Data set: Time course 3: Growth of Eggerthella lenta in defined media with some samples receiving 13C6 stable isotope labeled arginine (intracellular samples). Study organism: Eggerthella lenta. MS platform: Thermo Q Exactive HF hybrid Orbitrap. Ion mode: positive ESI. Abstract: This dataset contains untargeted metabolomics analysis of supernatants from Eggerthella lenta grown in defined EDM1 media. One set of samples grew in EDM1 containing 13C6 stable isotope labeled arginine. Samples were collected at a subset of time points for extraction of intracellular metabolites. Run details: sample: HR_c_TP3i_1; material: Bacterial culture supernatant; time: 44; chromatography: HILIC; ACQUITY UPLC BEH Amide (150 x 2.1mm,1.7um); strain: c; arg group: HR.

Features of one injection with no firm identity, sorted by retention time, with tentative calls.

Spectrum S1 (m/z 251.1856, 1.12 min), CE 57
(57.0337 5) [C3H5O+ (loss of C9H22O4)] (59.0494 100) [C3H7O+ (loss of C9H20O4)] (117.0912 24) [C6H13O2+ (loss of C6H14O3)] (175.1337 3) (251.1867 5) [C12H27O5+ precursor].
Interpretation: Tentatively Tetrapropylene glycol, CC(O)COC(C)COC(C)COC(C)CO (C12H26O5, [M+H]+).
Candidates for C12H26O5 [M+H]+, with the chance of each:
Tetrapropylene glycol, CC(O)COC(C)COC(C)COC(C)CO 53%
CC(O)COCC(C)OC(C)COCC(C)O 7%
1-[2-[2-(2-hydroxypropoxy)propoxy]propoxy]propan-2-ol, CC(O)COCC(C)OCC(C)OCC(C)O 6%
3-[3-[3-(3-hydroxypropoxy)propoxy]propoxy]propan-1-ol, OCCCOCCCOCCCOCCCO 4%
none of these 30%

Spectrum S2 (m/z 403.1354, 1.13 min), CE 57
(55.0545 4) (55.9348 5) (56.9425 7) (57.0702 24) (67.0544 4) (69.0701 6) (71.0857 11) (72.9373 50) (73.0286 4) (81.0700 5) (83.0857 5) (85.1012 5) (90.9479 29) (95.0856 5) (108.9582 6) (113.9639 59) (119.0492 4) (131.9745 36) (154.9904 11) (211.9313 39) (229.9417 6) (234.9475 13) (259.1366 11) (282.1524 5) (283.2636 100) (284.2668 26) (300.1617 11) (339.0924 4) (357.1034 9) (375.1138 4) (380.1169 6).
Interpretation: Reads as iron adduct ion (FeC16H31N2O4S+).

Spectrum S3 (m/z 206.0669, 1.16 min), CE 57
(59.9904 30) [CH2NS+ (loss of C7H14OS)] (73.0652 51) [C4H9O+ (loss of C4H7NS2)] (88.0219 54) [C3H6NS+ (loss of C5H10OS)] (116.0529 100) [C5H10NS+ (loss of C3H6OS)] (164.1087 25).
Interpretation: Likely formula C8H15NOS2 ([M+H]+, ion C8H16NOS2+).

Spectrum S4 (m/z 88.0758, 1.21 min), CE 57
(56.0498 1) [C3H6N+ (loss of CH4O)] (86.0071 1) (88.0759 100) [C4H10NO+ precursor].
Interpretation: Likely formula C4H9NO ([M+H]+, ion C4H10NO+). This scan alone may not settle the call.
Candidates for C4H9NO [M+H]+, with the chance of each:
Dimethylacetamide, CC(=O)N(C)C 24%
Isobutyramide, CC(C)C(N)=O 4%
Butyramide, CCCC(N)=O 4%
butanal oxime, CCCC=NO 3%
none of these 65%

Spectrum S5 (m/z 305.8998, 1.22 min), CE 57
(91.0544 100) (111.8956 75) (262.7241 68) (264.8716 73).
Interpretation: Likely inorganic or metal-containing ion.

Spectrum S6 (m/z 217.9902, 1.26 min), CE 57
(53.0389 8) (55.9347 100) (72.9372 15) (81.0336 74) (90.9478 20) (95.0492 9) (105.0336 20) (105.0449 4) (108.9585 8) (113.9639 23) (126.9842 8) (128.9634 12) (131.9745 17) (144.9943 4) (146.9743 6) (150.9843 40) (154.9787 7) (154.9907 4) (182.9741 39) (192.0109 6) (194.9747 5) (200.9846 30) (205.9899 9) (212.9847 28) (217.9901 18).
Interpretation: Likely inorganic or metal-containing ion.

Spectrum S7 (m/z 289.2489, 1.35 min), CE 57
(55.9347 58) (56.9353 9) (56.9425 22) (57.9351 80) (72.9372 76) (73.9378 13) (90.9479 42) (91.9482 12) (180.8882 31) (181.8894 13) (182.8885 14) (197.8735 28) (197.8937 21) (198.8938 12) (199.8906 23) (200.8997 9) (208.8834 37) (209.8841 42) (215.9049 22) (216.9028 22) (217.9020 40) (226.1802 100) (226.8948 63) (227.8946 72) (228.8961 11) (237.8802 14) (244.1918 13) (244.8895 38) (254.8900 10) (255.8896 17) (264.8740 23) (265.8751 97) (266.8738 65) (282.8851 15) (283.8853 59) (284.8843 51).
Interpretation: Neutral losses: C2H7N to 244.1918. No confident formula. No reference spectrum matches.

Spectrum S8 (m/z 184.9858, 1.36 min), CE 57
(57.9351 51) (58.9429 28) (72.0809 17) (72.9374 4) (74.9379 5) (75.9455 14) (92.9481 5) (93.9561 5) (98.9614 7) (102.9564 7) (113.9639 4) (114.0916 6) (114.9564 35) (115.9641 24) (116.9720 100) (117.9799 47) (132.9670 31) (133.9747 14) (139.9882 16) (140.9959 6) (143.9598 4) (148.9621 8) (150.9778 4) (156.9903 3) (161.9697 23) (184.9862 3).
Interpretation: Likely inorganic or metal-containing ion.
